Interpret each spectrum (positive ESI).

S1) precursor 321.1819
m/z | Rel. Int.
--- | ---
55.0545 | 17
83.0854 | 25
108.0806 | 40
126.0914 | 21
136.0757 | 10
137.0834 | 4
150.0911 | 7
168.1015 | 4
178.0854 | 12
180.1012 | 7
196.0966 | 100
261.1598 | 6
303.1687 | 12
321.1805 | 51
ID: Ion formula probably C17H25N2O4+. (p = 0.81). Retention time: 4.4 min.
Annotated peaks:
  55.0545 C4H7+
  83.0854 C6H11+
  108.0806 C7H10N+
  126.0914 C7H12NO+
  136.0757 C8H10NO+
  150.0911 C9H12NO+
  168.1015 C9H14NO2+
  178.0854 C10H12NO2+
  180.1012 C10H14NO2+
  196.0966 C10H14NO3+
  261.1598 C15H21N2O2+
  303.1687 C17H23N2O3+
  321.1805 precursor

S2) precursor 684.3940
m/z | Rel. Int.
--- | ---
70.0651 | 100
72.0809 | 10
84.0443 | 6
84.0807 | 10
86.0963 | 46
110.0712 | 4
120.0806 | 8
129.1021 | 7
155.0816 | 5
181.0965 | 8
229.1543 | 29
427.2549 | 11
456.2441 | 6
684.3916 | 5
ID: Fragments with one fitting formula: 155.0816 C7H11N2O2+, 129.1021 C6H13N2O+, 120.0806 C8H10N+, 86.0963 C5H12N+, 84.0807 C5H10N+, 84.0443 C4H6NO+, 72.0809 C4H10N+, 70.0651 C4H8N+. Commonly read as 86.0963 (leucine or isoleucine immonium), 70.0651 (proline immonium), though other structures fit. No confident formula. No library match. Retention time: 4.4 min.

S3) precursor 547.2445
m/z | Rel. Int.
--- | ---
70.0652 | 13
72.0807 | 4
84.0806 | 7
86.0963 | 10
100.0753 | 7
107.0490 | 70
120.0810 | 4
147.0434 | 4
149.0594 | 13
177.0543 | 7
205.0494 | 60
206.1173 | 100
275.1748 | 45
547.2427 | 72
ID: Fragments with one fitting formula: 107.0490 C7H7O+, 86.0963 C5H12N+, 84.0806 C5H10N+, 70.0652 C4H8N+. No confident formula. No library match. Retention time: 4.7 min.

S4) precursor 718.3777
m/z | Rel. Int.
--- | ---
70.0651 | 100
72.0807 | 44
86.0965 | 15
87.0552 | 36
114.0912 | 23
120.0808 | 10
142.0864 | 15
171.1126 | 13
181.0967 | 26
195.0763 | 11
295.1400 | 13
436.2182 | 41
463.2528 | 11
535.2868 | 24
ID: Likely formula C34H51N7O10 ([M+H]+, ion C34H52N7O10+). (p = 0.87). Retention time: 4.8 min.
Annotated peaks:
  70.0651 C4H8N+
  72.0807 C4H10N+
  86.0965 C5H12N+
  87.0552 C3H7N2O+
  114.0912 C6H12NO+
  120.0808 C8H10N+
  142.0864 C7H12NO2+
  171.1126 C8H15N2O2+
  181.0967 C9H13N2O2+
  195.0763 C9H11N2O3+
  295.1400 C13H19N4O4+
  535.2868 C25H39N6O7+
Ranked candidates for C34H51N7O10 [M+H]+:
  CC(=O)NC(C(=O)NC(CC(N)=O)C(=O)N1CCCC1C(=O)NC(C(=O)NC(C(=O)NC(Cc1ccccc1)C(=O)O)C(C)C)C(C)O)C(C)C (in silico), p=0.18
  not listed, p=0.82

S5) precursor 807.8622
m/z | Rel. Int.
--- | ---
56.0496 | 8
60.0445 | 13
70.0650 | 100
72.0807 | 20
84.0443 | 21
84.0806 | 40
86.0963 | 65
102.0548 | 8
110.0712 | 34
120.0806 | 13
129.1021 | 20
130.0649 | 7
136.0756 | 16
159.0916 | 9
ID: Fragments with one fitting formula: 159.0916 C10H11N2+, 136.0756 C8H10NO+, 130.0649 C9H8N+, 129.1021 C6H13N2O+, 120.0806 C8H10N+, 110.0712 C5H8N3+, 102.0548 C4H8NO2+, 86.0963 C5H12N+, 84.0806 C5H10N+, 84.0443 C4H6NO+, 72.0807 C4H10N+, 70.0650 C4H8N+, 60.0445 C2H6NO+, 56.0496 C3H6N+. Commonly read as 136.0756 (tyrosine immonium), 110.0712 (histidine immonium), 86.0963 (leucine or isoleucine immonium), though other structures fit. No confident formula. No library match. Retention time: 4.9 min.

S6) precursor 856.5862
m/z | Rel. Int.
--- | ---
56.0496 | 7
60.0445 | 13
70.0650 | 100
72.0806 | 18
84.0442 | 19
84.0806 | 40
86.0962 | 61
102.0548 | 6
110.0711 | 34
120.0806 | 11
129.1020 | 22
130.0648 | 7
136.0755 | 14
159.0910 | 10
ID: Fragments with one fitting formula: 159.0910 C10H11N2+, 136.0755 C8H10NO+, 130.0648 C9H8N+, 129.1020 C6H13N2O+, 120.0806 C8H10N+, 110.0711 C5H8N3+, 102.0548 C4H8NO2+, 86.0962 C5H12N+, 84.0806 C5H10N+, 84.0442 C4H6NO+, 72.0806 C4H10N+, 70.0650 C4H8N+, 60.0445 C2H6NO+, 56.0496 C3H6N+. Commonly read as 110.0711 (histidine immonium), 86.0962 (leucine or isoleucine immonium), 84.0806 (lysine or pipecolate immonium), though other structures fit. No confident formula. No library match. Retention time: 4.9 min.

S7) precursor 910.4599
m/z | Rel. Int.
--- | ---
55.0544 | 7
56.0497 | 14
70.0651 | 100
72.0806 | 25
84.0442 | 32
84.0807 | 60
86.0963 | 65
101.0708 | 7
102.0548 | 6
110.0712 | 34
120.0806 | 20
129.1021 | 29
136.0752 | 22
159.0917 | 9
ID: Fragments with one fitting formula: 159.0917 C10H11N2+, 129.1021 C6H13N2O+, 120.0806 C8H10N+, 110.0712 C5H8N3+, 102.0548 C4H8NO2+, 101.0708 C4H9N2O+, 86.0963 C5H12N+, 84.0807 C5H10N+, 84.0442 C4H6NO+, 72.0806 C4H10N+, 70.0651 C4H8N+, 56.0497 C3H6N+, 55.0544 C4H7+. Commonly read as 120.0806 (phenylalanine immonium), 110.0712 (histidine immonium), 86.0963 (leucine or isoleucine immonium), though other structures fit. No confident formula. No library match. Retention time: 4.9 min.

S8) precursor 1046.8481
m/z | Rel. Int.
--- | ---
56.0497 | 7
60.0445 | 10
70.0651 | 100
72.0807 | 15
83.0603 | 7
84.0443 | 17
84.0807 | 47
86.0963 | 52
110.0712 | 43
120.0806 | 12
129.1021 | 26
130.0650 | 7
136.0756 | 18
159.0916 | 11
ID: Fragments with one fitting formula: 159.0916 C10H11N2+, 136.0756 C8H10NO+, 130.0650 C9H8N+, 129.1021 C6H13N2O+, 120.0806 C8H10N+, 110.0712 C5H8N3+, 86.0963 C5H12N+, 84.0807 C5H10N+, 84.0443 C4H6NO+, 83.0603 C4H7N2+, 72.0807 C4H10N+, 70.0651 C4H8N+, 60.0445 C2H6NO+, 56.0497 C3H6N+. Commonly read as 136.0756 (tyrosine immonium), 110.0712 (histidine immonium), 86.0963 (leucine or isoleucine immonium), though other structures fit. No confident formula. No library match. Retention time: 4.9 min.

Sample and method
Sample origin: Mus musculus
Mass spectrometer: Q Exactive
Study: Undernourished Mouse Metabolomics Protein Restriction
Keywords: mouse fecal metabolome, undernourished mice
